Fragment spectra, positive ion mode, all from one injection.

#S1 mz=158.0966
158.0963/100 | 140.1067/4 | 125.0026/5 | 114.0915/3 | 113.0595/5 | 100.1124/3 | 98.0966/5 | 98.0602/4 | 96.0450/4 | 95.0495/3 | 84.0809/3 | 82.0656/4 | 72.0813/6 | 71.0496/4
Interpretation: Best ion formula, uncertain: C11H12N+. It comes off at 0.8 min.

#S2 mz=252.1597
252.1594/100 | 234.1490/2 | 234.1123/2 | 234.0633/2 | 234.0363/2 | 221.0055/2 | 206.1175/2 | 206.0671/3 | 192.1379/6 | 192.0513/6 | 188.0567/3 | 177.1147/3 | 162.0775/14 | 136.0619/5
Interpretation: Best ion formula, uncertain: C14H22NO3+. A better scan would help confirm this. It comes off at 0.8 min.

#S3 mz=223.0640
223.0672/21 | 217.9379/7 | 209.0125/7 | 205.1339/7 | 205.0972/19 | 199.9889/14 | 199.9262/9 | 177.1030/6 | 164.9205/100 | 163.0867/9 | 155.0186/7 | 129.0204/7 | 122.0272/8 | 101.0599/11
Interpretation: Small ions: 163.0867 C9H11N2O+, 101.0599 C5H9O2+. No formula scored well. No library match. It comes off at 0.8 min.

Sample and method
Source given for the study: environmental samples
MS platform: Q Exactive HF
Preparation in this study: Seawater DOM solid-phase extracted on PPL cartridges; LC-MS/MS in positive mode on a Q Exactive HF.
Material: seawater dissolved organic matter
Extract: PPL solid-phase extraction
Setting: ocean cast 43
Method: LC-MS/MS positive mode, Q Exactive HF
Dataset: LC-MS/MS based non-targeted metabolomics from PPL solid-phase-extracted DOM from EXPORTS
Accession: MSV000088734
